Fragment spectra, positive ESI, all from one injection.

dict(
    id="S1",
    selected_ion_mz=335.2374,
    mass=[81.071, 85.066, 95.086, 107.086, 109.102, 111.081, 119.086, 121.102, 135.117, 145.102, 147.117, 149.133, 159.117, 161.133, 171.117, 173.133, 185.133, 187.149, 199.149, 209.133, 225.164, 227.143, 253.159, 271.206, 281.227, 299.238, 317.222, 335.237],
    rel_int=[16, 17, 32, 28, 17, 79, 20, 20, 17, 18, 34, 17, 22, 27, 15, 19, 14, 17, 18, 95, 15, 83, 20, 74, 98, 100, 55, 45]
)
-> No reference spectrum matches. Ranked ion formulas (unconfirmed): C24H31O+, score 0.87. If C24H31O+: main product ions: 281.227 C21H29+, 271.206 C19H27O+, 253.159 C18H21O+, 227.143 C16H19O+, 225.164 C17H21+, 209.133 C16H17+, 199.149 C15H19+, 187.149 C14H19+, 185.133 C14H17+, 173.133 C13H17+, 171.117 C13H15+, 161.133 C12H17+, 159.117 C12H15+, 149.133 C11H17+, 147.117 C11H15+, 145.102 C11H13+, 135.117 C10H15+, 121.102 C9H13+, 119.086 C9H11+, 111.081 C7H11O+, 109.102 C8H13+, 107.086 C8H11+, 95.086 C7H11+, 85.066 C5H9O+, 81.071 C6H9+. Observed at 802 s.

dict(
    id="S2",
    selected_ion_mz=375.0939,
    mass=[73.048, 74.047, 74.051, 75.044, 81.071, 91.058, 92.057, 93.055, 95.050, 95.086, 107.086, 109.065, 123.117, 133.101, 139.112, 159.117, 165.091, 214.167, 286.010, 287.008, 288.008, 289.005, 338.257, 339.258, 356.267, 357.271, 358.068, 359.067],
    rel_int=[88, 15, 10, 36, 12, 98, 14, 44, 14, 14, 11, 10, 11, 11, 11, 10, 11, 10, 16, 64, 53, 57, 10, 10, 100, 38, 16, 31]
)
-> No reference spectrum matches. No formula scored well. Precursor loses NH3 to 358.068. Low-mass fragments fit 159.117 C12H15+, 133.101 C10H13+, 123.117 C9H15+, 109.065 C7H9O+, 107.086 C8H11+, 95.086 C7H11+, 95.050 C6H7O+, 93.055 C3H9O3+, 81.071 C6H9+, 75.044 C3H7O2+. Observed at 835 s.

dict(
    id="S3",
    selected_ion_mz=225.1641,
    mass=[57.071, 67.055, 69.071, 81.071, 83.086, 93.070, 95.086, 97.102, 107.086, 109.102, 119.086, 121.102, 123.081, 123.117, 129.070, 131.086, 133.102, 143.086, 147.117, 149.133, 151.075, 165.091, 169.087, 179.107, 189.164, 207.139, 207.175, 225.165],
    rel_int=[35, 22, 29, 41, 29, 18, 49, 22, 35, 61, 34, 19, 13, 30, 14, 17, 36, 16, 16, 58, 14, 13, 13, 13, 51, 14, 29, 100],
    assignment=["C4H9+ (loss of C13H12)", "C5H7+ (loss of C12H14)", "C5H9+ (loss of C12H12)", "C6H9+ (loss of C11H12)", "C6H11+ (loss of C11H10)", "C7H9+ (loss of C10H12)", "C7H11+ (loss of C10H10)", "C7H13+ (loss of C10H8)", "C8H11+ (loss of C9H10)", "C8H13+ (loss of C9H8)", "C9H11+ (loss of C8H10)", "C9H13+ (loss of C8H8)", "", "C9H15+ (loss of C8H6)", "C10H9+ (loss of C7H12)", "C10H11+ (loss of C7H10)", "C10H13+ (loss of C7H8)", "C11H11+ (loss of C6H10)", "C11H15+ (loss of C6H6)", "C11H17+ (loss of C6H4)", "", "", "", "", "", "", "", "C17H21+ (precursor)"]
)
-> Best ion formula, uncertain: C17H21+. Estimated probability 0.78. Observed at 940 s.

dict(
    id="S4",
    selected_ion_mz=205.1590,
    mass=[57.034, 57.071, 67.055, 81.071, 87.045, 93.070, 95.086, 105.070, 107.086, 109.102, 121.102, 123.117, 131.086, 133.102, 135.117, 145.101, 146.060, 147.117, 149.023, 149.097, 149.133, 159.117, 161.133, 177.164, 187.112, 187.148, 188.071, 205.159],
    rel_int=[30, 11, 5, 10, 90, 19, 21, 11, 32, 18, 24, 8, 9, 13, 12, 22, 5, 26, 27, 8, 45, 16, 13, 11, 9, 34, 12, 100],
    assignment=["C3H5O+ (loss of C11H16)", "C4H9+ (loss of C10H12O)", "C5H7+ (loss of C9H14O)", "C6H9+ (loss of C8H12O)", "", "C7H9+ (loss of C7H12O)", "C7H11+ (loss of C7H10O)", "C8H9+ (loss of C6H12O)", "C8H11+ (loss of C6H10O)", "C8H13+ (loss of C6H8O)", "C9H13+ (loss of C5H8O)", "C9H15+ (loss of C5H6O)", "C10H11+ (loss of C4H10O)", "C10H13+ (loss of C4H8O)", "C10H15+ (loss of C4H6O)", "C11H13+ (loss of C3H8O)", "", "C11H15+ (loss of C3H6O)", "", "C10H13O+ (loss of C4H8)", "C11H17+ (loss of C3H4O)", "C12H15+ (loss of C2H6O)", "C12H17+ (loss of C2H4O)", "C13H21+ (loss of CO)", "", "C14H19+ (loss of H2O)", "", "C14H21O+ (precursor)"]
)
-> Ion formula C14H21O+; adduct and structure open. Estimated probability 1.00. Observed at 889 s.

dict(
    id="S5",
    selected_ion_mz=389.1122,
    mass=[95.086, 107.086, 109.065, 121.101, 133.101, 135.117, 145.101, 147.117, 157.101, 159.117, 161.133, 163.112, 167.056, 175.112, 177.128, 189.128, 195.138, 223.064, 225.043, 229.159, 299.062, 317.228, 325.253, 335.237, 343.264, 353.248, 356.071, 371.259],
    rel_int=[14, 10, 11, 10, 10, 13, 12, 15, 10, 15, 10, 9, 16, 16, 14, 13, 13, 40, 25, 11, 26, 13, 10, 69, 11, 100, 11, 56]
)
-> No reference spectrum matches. No formula scored well. Low-mass fragments fit 161.133 C12H17+, 159.117 C12H15+, 157.101 C12H13+, 147.117 C11H15+, 145.101 C11H13+, 135.117 C10H15+, 133.101 C10H13+, 121.101 C9H13+, 109.065 C7H9O+, 107.086 C8H11+, 95.086 C7H11+. Observed at 844 s.

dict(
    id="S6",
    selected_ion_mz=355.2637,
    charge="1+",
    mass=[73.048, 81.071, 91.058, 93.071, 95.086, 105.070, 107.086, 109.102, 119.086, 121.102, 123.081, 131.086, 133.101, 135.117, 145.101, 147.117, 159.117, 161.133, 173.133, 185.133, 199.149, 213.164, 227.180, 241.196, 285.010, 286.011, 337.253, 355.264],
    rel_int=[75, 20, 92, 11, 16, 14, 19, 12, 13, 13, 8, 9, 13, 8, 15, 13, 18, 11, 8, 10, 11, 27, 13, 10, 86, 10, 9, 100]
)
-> Ion C24H35O2+, likely [M+H-2H2O]+ of C24H38O4; structure open. Observed at 880 s.

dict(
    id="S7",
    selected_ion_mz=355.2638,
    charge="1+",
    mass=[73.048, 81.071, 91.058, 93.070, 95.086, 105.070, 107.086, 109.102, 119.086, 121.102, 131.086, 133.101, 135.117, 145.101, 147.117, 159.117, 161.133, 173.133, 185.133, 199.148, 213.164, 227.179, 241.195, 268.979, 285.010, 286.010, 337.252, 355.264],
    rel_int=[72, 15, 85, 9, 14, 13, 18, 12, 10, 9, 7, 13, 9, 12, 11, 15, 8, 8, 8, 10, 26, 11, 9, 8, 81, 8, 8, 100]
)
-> Ion C24H35O2+, likely [M+H-2H2O]+ of C24H38O4; structure open. Observed at 960 s.

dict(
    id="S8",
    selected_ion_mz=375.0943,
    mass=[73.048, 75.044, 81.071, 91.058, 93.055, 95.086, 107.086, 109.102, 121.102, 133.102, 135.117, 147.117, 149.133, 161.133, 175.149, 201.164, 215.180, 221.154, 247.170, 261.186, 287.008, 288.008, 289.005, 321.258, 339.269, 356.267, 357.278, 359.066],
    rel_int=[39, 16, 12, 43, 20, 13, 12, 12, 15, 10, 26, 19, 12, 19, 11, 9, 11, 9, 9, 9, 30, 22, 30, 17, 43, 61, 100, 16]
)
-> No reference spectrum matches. No formula scored well. Low-mass fragments fit 161.133 C12H17+, 149.133 C11H17+, 147.117 C11H15+, 135.117 C10H15+, 133.102 C10H13+, 121.102 C9H13+, 109.102 C8H13+, 107.086 C8H11+, 95.086 C7H11+, 93.055 C3H9O3+, 81.071 C6H9+, 75.044 C3H7O2+. Observed at 912 s.

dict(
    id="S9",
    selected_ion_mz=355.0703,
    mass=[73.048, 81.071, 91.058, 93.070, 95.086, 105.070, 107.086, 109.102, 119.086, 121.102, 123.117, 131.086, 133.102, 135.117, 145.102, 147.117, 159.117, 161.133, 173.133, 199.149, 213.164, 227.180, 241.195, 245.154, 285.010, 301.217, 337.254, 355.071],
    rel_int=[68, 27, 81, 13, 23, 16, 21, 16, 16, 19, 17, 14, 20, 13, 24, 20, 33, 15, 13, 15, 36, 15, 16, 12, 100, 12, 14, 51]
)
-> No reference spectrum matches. No formula scored well. Low-mass fragments fit 147.117 C11H15+, 145.102 C11H13+, 135.117 C10H15+, 133.102 C10H13+, 131.086 C10H11+, 123.117 C9H15+, 121.102 C9H13+, 119.086 C9H11+, 109.102 C8H13+, 107.086 C8H11+, 105.070 C8H9+, 95.086 C7H11+, 93.070 C7H9+, 81.071 C6H9+. Observed at 868 s.

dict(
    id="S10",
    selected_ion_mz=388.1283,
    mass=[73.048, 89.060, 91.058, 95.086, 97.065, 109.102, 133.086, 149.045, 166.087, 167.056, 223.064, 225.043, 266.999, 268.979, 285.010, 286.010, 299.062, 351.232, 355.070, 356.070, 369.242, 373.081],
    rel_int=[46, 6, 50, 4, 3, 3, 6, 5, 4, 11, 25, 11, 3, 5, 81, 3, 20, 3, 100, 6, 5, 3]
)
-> Likely siloxane background ion. Estimated probability 0.95. Observed at 925 s.

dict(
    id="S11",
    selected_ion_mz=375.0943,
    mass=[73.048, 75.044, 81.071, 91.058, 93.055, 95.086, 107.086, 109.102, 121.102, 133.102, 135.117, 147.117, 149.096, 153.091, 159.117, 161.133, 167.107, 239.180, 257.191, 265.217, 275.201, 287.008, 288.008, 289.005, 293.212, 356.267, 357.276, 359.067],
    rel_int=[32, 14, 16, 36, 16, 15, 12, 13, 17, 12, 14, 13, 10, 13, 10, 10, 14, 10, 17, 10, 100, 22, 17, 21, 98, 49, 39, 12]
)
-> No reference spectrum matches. No formula scored well. Low-mass fragments fit 161.133 C12H17+, 159.117 C12H15+, 147.117 C11H15+, 135.117 C10H15+, 133.102 C10H13+, 121.102 C9H13+, 109.102 C8H13+, 107.086 C8H11+, 95.086 C7H11+, 93.055 C3H9O3+, 81.071 C6H9+, 75.044 C3H7O2+. Observed at 888 s.

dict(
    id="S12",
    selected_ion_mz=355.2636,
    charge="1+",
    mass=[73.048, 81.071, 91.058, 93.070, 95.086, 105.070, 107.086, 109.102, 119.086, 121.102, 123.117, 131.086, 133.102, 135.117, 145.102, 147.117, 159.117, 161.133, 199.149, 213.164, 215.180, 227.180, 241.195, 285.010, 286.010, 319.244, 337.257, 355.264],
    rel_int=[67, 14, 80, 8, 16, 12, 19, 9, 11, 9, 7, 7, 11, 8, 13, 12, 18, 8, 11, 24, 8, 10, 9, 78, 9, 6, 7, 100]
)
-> Ion C24H35O2+, likely [M+H-2H2O]+ of C24H38O4; structure open. Observed at 928 s.

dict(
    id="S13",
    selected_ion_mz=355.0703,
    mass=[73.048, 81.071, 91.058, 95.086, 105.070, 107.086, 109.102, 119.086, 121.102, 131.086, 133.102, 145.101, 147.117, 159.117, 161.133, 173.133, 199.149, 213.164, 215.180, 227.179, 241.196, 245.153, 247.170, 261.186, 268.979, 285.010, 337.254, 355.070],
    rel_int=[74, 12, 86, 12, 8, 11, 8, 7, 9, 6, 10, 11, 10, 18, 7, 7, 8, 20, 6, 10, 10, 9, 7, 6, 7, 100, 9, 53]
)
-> Likely siloxane background ion. Estimated probability 0.95. Observed at 933 s.

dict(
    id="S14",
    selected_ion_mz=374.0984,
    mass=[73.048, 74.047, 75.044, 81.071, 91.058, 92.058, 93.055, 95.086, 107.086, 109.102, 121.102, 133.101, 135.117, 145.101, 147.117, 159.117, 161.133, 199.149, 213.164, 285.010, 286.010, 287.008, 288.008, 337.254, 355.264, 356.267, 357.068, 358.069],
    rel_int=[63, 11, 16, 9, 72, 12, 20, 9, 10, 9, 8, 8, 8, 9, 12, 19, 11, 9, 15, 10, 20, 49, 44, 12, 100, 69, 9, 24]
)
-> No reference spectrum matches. No formula scored well. Low-mass fragments fit 161.133 C12H17+, 159.117 C12H15+, 147.117 C11H15+, 145.101 C11H13+, 135.117 C10H15+, 133.101 C10H13+, 121.102 C9H13+, 109.102 C8H13+, 107.086 C8H11+, 95.086 C7H11+, 93.055 C3H9O3+, 81.071 C6H9+, 75.044 C3H7O2+. Observed at 828 s.

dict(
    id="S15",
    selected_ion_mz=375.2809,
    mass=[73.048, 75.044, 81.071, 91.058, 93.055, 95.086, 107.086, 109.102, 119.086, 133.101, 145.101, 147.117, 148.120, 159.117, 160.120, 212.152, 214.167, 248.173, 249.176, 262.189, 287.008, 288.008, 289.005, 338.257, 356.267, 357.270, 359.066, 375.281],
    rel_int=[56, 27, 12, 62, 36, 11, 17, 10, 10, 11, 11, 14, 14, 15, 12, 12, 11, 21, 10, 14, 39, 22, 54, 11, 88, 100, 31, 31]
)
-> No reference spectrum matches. No formula scored well. Precursor loses H2O to 357.270. Low-mass fragments fit 159.117 C12H15+, 147.117 C11H15+, 145.101 C11H13+, 133.101 C10H13+, 119.086 C9H11+, 109.102 C8H13+, 107.086 C8H11+, 95.086 C7H11+, 93.055 C3H9O3+, 81.071 C6H9+, 75.044 C3H7O2+. Observed at 842 s.

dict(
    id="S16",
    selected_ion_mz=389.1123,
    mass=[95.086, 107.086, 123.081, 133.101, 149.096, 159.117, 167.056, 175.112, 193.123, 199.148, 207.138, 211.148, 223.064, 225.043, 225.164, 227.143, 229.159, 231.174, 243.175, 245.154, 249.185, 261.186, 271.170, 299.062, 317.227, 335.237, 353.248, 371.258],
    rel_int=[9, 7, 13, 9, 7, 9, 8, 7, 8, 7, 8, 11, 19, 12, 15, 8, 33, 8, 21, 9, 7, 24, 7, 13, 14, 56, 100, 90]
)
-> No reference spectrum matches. No formula scored well. Low-mass fragments fit 159.117 C12H15+, 133.101 C10H13+, 107.086 C8H11+, 95.086 C7H11+. Observed at 809 s.

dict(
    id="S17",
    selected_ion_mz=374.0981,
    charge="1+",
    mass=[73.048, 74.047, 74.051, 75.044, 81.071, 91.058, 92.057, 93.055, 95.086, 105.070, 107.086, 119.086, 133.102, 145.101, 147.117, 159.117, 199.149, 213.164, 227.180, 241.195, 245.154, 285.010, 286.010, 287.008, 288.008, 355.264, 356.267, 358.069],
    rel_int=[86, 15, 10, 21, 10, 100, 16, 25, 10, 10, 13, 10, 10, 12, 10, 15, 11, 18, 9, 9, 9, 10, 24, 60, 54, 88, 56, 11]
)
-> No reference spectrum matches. No formula scored well. Low-mass fragments fit 159.117 C12H15+, 147.117 C11H15+, 145.101 C11H13+, 133.102 C10H13+, 119.086 C9H11+, 107.086 C8H11+, 105.070 C8H9+, 95.086 C7H11+, 93.055 C3H9O3+, 81.071 C6H9+, 75.044 C3H7O2+. Observed at 860 s.

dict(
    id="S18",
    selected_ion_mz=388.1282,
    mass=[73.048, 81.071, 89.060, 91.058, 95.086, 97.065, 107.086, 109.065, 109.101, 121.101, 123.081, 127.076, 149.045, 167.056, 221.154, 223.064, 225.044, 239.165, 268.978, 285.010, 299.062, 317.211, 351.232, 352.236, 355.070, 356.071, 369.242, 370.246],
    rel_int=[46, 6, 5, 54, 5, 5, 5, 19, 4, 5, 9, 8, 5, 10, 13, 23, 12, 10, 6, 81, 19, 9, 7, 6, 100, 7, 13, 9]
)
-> Likely siloxane background ion. Estimated probability 0.95. Observed at 838 s.

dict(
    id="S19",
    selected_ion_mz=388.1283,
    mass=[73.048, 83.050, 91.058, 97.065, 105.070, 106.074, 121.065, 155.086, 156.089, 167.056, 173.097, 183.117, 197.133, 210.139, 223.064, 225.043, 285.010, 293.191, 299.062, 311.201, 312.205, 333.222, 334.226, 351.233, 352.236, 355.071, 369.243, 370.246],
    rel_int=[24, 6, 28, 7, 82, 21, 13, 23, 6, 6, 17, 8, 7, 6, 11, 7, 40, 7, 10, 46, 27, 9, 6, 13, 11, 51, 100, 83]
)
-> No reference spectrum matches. No formula scored well. Low-mass fragments fit 155.086 C12H11+, 121.065 C8H9O+, 105.070 C8H9+, 97.065 C6H9O+, 83.050 C5H7O+. Observed at 882 s.

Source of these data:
Organism or sample type: Mus musculus
MS platform: Q-Exactive
Study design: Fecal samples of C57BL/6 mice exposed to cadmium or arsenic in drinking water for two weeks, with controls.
Material: feces
Medium: drinking water
Method: nanoLC Q-Exactive positive DDA
Strain: C57BL/6
Time: 2 weeks exposure
Dataset: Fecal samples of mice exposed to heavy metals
